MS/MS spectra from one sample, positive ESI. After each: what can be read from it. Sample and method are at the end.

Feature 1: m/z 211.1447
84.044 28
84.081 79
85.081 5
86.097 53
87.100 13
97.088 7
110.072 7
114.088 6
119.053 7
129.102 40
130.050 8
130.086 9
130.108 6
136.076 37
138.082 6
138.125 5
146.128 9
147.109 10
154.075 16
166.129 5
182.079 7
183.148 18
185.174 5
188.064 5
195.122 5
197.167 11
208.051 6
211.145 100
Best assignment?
Best ion formula, uncertain: C11H19N2O2+. Estimated probability 0.78. Retention 0.8 min.
Peak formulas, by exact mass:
  211.145 precursor
  183.148 C10H19N2O+ (loss of CO)
  136.076 C8H10NO+ (loss of C3H9NO)
  130.086 C6H12NO2+ (loss of C5H7N)
  129.102 C6H13N2O+ (loss of C5H6O)
  86.097 C5H12N+ (loss of C6H7NO2)
  84.081 C5H10N+ (loss of C6H9NO2)
  84.044 C4H6NO+ (loss of C7H13NO)

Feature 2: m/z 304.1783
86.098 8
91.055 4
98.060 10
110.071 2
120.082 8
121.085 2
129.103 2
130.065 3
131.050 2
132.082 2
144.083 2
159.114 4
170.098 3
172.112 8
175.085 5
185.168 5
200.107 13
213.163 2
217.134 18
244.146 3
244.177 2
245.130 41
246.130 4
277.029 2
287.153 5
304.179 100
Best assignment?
Likely N=C(N)NCCCC1NC(=O)C(Cc2ccccc2)NC1=O or a close isomer (C15H21N5O2, [M+H]+). Class: Carboxylic acids and derivatives. Estimated probability 0.76. Retention 0.9 min.
Chance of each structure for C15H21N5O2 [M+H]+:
  N=C(N)NCCCC1NC(=O)C(Cc2ccccc2)NC1=O (76%)
  something else (24%)
Peak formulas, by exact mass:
  304.179 precursor
  245.130 C14H17N2O2+ (loss of CH5N3)
  244.146 C14H18N3O+ (loss of CH4N2O)
  217.134 C13H17N2O+ (loss of C2H5N3O)
  200.107 C13H14NO+ (loss of C2H8N4O)
  172.112 C12H14N+ (loss of C3H8N4O2)
  170.098 C12H12N+ (loss of C3H10N4O2)
  159.114 C7H15N2O2+ (loss of C8H7N3)
  131.050 C9H7O+ (loss of C6H15N5O)
  130.065 C9H8N+ (loss of C6H14N4O2)
  129.103 C6H13N2O+ (loss of C9H9N3O)
  120.082 C8H10N+ (loss of C7H12N4O2)
  110.071 C5H8N3+ (loss of C10H14N2O2)
  98.060 C5H8NO+
  91.055 C7H7+

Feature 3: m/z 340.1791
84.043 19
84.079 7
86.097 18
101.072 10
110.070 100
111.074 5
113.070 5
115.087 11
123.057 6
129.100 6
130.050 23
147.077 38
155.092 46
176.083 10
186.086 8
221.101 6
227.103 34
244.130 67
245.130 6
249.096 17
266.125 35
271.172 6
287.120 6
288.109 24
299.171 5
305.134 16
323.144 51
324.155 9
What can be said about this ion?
[M+H]+ of C18H21N5O2; a weak lead is Alogliptin, Cn1c(=O)cc(N2CCCC(N)C2)n(Cc2ccccc2C#N)c1=O or something close to it. A better scan would help confirm this. Estimated probability 0.70. Retention 1.0 min.
Chance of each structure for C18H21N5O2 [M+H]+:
  Alogliptin, Cn1c(=O)cc(N2CCCC(N)C2)n(Cc2ccccc2C#N)c1=O (38%)
  something else (62%)
Peak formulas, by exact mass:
  245.130 C14H17N2O2+ (loss of C4H5N3)
  221.101 C10H13N4O2+ (loss of C8H9N)
  176.083 C9H10N3O+ (loss of C9H12N2O)
  155.092 C6H11N4O+ (loss of C12H11NO)
  123.057 C6H7N2O+
  115.087 C5H11N2O+
  113.070 C5H9N2O+
  110.070 C5H8N3+
  101.072 C4H9N2O+
  86.097 C5H12N+
  84.079 C5H10N+
  84.043 C4H6NO+

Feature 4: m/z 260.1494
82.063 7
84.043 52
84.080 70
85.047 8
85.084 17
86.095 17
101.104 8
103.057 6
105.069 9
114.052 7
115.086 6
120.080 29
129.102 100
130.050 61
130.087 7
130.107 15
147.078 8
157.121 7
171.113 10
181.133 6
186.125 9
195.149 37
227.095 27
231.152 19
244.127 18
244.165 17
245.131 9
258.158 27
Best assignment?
[M+H]+ of C13H17N5O; a weak lead is 1,N6-Hydroxy-epoxyoctenal-adenine, CCCCCC(O)c1cnc2c3[nH]cnc3ncn12 or something close to it. This spectrum alone may not be enough to confirm it. Estimated probability 0.59. Retention 1.0 min.
Chance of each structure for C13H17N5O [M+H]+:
  1,N6-Hydroxy-epoxyoctenal-adenine, CCCCCC(O)c1cnc2c3[nH]cnc3ncn12 (44%)
  something else (56%)
Peak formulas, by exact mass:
  129.102 C6H13N2O+ (loss of C7H5N3)
  120.080 C8H10N+ (loss of C5H8N4O)
  115.086 C5H11N2O+ (loss of C8H7N3)
  105.069 C8H9+ (loss of C5H9N5O)
  86.095 C5H12N+ (loss of C8H6N4O)
  84.080 C5H10N+ (loss of C8H8N4O)
  84.043 C4H6NO+ (loss of C9H12N4)

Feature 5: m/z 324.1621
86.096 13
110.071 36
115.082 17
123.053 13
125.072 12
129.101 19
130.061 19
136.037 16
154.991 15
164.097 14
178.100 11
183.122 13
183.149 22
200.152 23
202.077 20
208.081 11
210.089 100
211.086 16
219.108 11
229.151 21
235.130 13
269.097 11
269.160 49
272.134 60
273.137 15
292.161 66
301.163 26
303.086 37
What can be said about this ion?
By mass alone: 125.072 C6H9N2O+, 86.096 C5H12N+. Retention 1.0 min.

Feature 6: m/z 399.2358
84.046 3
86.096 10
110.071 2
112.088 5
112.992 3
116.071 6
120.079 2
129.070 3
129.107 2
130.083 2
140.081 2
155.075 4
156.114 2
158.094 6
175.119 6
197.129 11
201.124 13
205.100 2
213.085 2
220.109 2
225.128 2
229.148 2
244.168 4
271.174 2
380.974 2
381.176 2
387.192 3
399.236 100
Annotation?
[M+H]+ of C17H30N6O5; a weak lead is Pyroglutamylisoleucylarginine, CCC(C)C(NC(=O)C1CCC(=O)N1)C(=O)NC(CCCN=C(N)N)C(=O)O or something close to it. Estimated probability 0.58. Retention 1.0 min.
Chance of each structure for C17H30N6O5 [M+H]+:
  Pyroglutamylisoleucylarginine, CCC(C)C(NC(=O)C1CCC(=O)N1)C(=O)NC(CCCN=C(N)N)C(=O)O (15%)
  CC(C)CC(NC(=O)C1CCC(=O)N1)C(=O)NC(CCCN=C(N)N)C(=O)O (9%)
  something else (76%)
Peak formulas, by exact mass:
  399.236 precursor
  213.085 C9H13N2O4+ (loss of C8H18N4O)
  201.124 C9H17N2O3+ (loss of C8H14N4O2)
  197.129 C10H17N2O2+
  175.119 C6H15N4O2+
  140.081 C6H10N3O+
  129.070 C10H9+
  120.079 C8H10N+
  116.071 C5H10NO2+
  110.071 C5H8N3+
  86.096 C5H12N+
  84.046 C4H6NO+

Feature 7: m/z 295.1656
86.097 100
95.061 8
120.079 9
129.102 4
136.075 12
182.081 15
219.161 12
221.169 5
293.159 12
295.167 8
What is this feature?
[M+H]+ of C15H22N2O4; a weak lead is H-Leu-Tyr-OH, CC(C)CC(N)C(=O)NC(Cc1ccc(O)cc1)C(=O)O or something close to it. Class: Carboxylic acids and derivatives. Estimated probability 0.63. Retention 1.0 min.
Chance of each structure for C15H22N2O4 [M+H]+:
  H-Leu-Tyr-OH, CC(C)CC(N)C(=O)NC(Cc1ccc(O)cc1)C(=O)O (63%)
  Ile-Tyr, CCC(C)C(N)C(=O)NC(Cc1ccc(O)cc1)C(=O)O (12%)
  something else (25%)
Peak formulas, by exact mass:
  295.167 precursor
  182.081 C9H12NO3+ (loss of C6H11NO)
  136.075 C8H10NO+ (loss of C7H13NO3)
  129.102 C6H13N2O+ (loss of C9H10O3)
  120.079 C8H10N+ (loss of C7H13NO4)
  95.061 C5H7N2+
  86.097 C5H12N+

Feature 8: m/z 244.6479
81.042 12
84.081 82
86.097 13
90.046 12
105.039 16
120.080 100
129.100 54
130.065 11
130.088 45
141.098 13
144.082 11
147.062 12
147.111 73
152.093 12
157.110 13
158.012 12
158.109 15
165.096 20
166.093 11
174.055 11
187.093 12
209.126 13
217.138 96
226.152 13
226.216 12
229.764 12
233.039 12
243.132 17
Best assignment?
Unassigned. Retention 1.0 min.

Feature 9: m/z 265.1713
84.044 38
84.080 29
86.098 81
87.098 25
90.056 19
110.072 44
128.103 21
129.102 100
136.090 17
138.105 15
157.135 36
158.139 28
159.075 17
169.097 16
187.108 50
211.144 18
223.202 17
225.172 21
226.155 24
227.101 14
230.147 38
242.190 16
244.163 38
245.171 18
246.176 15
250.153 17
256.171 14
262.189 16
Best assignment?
By mass alone: 157.135 C8H17N2O+, 90.056 C3H8NO2+, 86.098 C5H12N+, 84.080 C5H10N+. Commonly read as 86.098 (leucine or isoleucine immonium), 84.080 (lysine or pipecolate immonium), though other structures fit. Retention 1.1 min.

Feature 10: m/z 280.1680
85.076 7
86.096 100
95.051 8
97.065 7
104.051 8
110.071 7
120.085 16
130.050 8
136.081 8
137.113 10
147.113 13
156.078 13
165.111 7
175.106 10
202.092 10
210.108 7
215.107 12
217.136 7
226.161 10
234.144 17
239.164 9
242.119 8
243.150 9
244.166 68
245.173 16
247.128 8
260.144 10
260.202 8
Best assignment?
By mass alone: 86.096 C5H12N+, 85.076 C4H9N2+. Commonly read as 86.096 (leucine or isoleucine immonium), though other structures fit. Ranked ion formulas (unconfirmed): C19H22NO+ (score 0.36, explains 32%). Retention 1.1 min.

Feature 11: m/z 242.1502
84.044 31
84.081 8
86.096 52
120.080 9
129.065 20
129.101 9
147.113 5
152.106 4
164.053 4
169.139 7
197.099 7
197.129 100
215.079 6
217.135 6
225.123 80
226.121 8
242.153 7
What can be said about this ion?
[M+H]+ of C11H19N3O3; a weak lead is CC(C)CC1NC(=O)C(CCC(N)=O)NC1=O or something close to it. Class: Carboxylic acids and derivatives. Estimated probability 0.61. Retention 1.1 min.
Chance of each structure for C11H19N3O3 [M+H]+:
  CC(C)CC1NC(=O)C(CCC(N)=O)NC1=O (61%)
  3-(5-butan-2-yl-3,6-dioxopiperazin-2-yl)propanamide, CCC(C)C1NC(=O)C(CCC(N)=O)NC1=O (in silico) (3%)
  something else (36%)
Peak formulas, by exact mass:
  225.123 C11H17N2O3+ (loss of NH3)
  197.129 C10H17N2O2+ (loss of CH3NO)
  152.106 C9H14NO+ (loss of C2H6N2O2)
  147.113 C6H15N2O2+ (loss of C5H5NO)
  129.101 C6H13N2O+ (loss of C5H7NO2)
  129.065 C5H9N2O2+ (loss of C6H11NO)
  120.080 C8H10N+ (loss of C3H10N2O3)
  86.096 C5H12N+ (loss of C6H8N2O3)
  84.081 C5H10N+ (loss of C6H10N2O3)
  84.044 C4H6NO+ (loss of C7H14N2O2)

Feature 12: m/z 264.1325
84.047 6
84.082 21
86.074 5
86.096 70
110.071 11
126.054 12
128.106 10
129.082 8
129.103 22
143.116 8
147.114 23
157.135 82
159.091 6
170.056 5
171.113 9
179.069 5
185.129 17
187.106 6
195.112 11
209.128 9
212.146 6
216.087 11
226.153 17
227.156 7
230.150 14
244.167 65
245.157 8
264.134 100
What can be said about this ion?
C11H19N3NaO3+; most likely C11H19N3O3 as [M+Na]+. No structure assigned. Class: Carboxylic acids and derivatives. This ion alone may not settle the call. Estimated probability 0.90. Retention 1.1 min.
Peak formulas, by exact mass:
  264.134 precursor
  209.128 C11H17N2O2+ (loss of H2NNaO)
  185.129 C9H17N2O2+ (loss of C2H2NNaO)
  171.113 C8H15N2O2+ (loss of C3H4NNaO)
  159.091 C10H11N2+ (loss of CH8NNaO3)
  157.135 C8H17N2O+ (loss of C3H2NNaO2)
  143.116 C7H15N2O+ (loss of C4H4NNaO2)
  129.103 C6H13N2O+ (loss of C5H6NNaO2)
  128.106 C7H14NO+ (loss of C4H5N2NaO2)
  126.054 C6H8NO2+ (loss of C5H11N2NaO)
  110.071 C5H8N3+ (loss of C6H11NaO3)
  86.096 C5H12N+ (loss of C6H7N2NaO3)
  84.082 C5H10N+ (loss of C6H9N2NaO3)

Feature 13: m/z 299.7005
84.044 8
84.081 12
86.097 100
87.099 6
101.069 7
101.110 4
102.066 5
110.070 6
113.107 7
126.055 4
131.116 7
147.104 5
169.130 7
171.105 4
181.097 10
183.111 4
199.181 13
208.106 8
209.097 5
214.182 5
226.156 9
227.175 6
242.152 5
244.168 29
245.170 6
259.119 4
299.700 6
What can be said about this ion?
By mass alone: 86.097 C5H12N+, 84.081 C5H10N+. Commonly read as 86.097 (leucine or isoleucine immonium), though other structures fit. Retention 1.1 min.

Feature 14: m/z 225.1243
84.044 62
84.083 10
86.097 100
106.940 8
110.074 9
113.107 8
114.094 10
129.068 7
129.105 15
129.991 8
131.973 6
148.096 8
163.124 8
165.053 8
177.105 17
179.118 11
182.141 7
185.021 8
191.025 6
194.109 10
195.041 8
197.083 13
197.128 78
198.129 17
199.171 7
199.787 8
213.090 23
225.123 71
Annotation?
Best ion formula, uncertain: C11H17N2O3+. Estimated probability 0.59. Retention 1.2 min.
Chance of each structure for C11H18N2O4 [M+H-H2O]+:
  Pyroglutamylleucine, CC(C)CC(NC(=O)C1CCC(=O)N1)C(=O)O (14%)
  something else (86%)
Peak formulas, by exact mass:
  225.123 precursor
  197.128 C10H17N2O2+ (loss of CO)
  179.118 C10H15N2O+ (loss of CH2O2)
  165.053 C9H9O3+ (loss of C2H8N2)
  163.124 C10H15N2+ (loss of CH2O3)
  148.096 C6H14NO3+ (loss of C5H3N)
  113.107 C6H13N2+ (loss of C5H4O3)
  86.097 C5H12N+ (loss of C6H5NO3)
  84.044 C4H6NO+ (loss of C7H11NO2)

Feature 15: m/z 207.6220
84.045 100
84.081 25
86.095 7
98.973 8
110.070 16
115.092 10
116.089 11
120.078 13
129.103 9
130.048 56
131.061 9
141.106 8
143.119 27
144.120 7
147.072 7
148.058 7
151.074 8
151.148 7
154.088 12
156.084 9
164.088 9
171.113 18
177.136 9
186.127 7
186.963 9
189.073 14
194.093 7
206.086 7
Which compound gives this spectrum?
Not annotated. Retention 1.2 min.

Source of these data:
Source given for the study: Escherichia coli
Instrument: maXis 4G
Study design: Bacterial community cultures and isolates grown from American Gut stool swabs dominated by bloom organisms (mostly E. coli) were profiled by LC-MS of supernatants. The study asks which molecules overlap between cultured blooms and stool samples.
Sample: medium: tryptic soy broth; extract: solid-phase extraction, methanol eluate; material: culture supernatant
Data set: AMG Bloom Attack
Repository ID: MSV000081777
